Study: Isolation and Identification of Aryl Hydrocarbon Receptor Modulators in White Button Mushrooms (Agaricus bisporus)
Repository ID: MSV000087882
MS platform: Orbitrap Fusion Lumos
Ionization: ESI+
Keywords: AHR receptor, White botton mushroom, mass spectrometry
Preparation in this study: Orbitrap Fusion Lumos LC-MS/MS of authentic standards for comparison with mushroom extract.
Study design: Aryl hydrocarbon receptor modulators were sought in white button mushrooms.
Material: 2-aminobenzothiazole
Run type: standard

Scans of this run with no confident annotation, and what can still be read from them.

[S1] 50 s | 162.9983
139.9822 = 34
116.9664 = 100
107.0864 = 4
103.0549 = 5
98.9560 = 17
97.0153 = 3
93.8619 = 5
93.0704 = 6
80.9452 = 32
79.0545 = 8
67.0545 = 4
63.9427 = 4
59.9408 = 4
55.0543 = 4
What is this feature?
Reads as inorganic or metal-containing ion.

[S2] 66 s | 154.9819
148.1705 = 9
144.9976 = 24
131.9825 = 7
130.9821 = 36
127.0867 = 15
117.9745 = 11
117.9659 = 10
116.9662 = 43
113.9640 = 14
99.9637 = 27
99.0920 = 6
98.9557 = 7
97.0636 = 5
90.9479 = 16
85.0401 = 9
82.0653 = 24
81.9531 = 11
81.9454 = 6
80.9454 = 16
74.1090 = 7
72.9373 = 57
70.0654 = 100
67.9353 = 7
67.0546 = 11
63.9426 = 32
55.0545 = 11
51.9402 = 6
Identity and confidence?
Reads as inorganic or metal-containing ion.

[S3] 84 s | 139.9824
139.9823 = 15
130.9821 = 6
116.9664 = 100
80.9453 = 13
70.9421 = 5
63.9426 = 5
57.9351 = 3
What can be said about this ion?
Reads as inorganic or metal-containing ion.

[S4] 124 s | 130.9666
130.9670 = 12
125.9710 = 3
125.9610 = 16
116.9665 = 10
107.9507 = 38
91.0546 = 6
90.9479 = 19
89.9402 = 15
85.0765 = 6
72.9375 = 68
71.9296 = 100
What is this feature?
Reads as inorganic or metal-containing ion.

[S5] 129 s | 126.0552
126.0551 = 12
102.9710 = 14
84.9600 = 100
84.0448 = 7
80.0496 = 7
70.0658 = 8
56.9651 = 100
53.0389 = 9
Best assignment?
Composition C6H8NO2+; not identified further. Some main peaks are unassigned, so the spectrum may be mixed.

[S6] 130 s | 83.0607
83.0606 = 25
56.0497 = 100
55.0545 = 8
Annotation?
Likely formula C4H6N2 ([M+H]+, ion C4H7N2+). This scan alone may not settle the call.
Peak assignments: 83.0606 = C4H7N2+ precursor | 56.0497 = C3H6N+ loss of HCN
Ranked candidates for C4H6N2 [M+H]+: Fomepizole, Cc1cn[nH]c1 28% | 1-Methylimidazole, Cn1ccnc1 4% | 2-Methylimidazole, Cc1ncc[nH]1 3% | not listed 65%

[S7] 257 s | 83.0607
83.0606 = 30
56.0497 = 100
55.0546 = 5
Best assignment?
Composition C4H7N2+; not identified further. Another ion of the same compound would help confirm this.
Peak assignments: 83.0606 = C4H7N2+ precursor | 56.0497 = C3H6N+ loss of HCN

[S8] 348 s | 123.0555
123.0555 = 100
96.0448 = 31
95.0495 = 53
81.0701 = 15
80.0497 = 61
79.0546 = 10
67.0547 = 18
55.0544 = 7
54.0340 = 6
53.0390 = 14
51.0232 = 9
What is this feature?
[M+H]+ of C6H6N2O, probably Nicotinamide, NC(=O)c1cccnc1. Class: Pyridines and derivatives.
Peak assignments: 123.0555 = C6H7N2O+ precursor | 96.0448 = C5H6NO+ loss of HCN | 80.0497 = C5H6N+ loss of HNCO | 67.0547 = C5H7+ loss of CN2O | 55.0544 = C4H7+ loss of C2N2O | 54.0340 = C3H4N+ loss of C3H3NO | 53.0390 = C4H5+ loss of C2H2N2O | 51.0232 = C4H3+ loss of C2H4N2O
Ranked candidates for C6H6N2O [M+H]+: Nicotinamide, NC(=O)c1cccnc1 81% | not listed 19%

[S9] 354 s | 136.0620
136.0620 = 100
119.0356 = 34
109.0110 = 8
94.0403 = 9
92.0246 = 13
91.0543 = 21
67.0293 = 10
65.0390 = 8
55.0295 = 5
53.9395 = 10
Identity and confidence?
Precursor loses NH3 to 119.0356. Low-mass fragments fit 119.0356 C5H3N4+, 94.0403 C4H4N3+, 92.0246 C4H2N3+, 91.0543 C7H7+, 67.0293 C3H3N2+, 65.0390 C5H5+, 55.0295 C2H3N2+. Often a marker: 91.0543 (benzyl or tropylium); isomers are possible.

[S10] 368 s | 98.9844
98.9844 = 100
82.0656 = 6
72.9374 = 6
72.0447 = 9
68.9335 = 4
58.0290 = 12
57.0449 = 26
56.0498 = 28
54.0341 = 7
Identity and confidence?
No annotation.

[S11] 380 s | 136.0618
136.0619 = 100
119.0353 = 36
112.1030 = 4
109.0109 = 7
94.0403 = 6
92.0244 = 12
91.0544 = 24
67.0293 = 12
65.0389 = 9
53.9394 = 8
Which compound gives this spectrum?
Precursor loses NH3 to 119.0353. Low-mass fragments fit 119.0353 C5H3N4+, 94.0403 C4H4N3+, 92.0244 C4H2N3+, 91.0544 C7H7+, 67.0293 C3H3N2+, 65.0389 C5H5+. Often a marker: 91.0544 (benzyl or tropylium); isomers are possible.

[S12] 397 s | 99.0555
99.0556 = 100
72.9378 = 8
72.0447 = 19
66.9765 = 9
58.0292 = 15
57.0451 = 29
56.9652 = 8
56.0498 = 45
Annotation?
Tentative composition C4H7N2O+.
Peak assignments: 99.0556 = C4H7N2O+ precursor | 72.0447 = C3H6NO+ loss of HCN | 58.0292 = C2H4NO+ loss of C2H3N | 57.0451 = C2H5N2+ loss of C2H2O | 56.0498 = C3H6N+ loss of HNCO

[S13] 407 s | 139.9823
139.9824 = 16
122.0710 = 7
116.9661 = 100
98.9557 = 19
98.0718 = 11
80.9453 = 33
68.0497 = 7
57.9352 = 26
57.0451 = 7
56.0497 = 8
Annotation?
Reads as inorganic or metal-containing ion.

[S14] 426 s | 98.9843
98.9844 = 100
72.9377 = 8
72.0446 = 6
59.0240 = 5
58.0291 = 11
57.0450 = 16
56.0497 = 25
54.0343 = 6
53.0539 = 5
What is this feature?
Not annotated.

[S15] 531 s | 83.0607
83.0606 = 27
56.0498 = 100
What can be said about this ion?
Composition C4H7N2+; not identified further. Another ion of the same compound would help confirm this.
Peak assignments: 83.0606 = C4H7N2+ precursor | 56.0498 = C3H6N+ loss of HCN
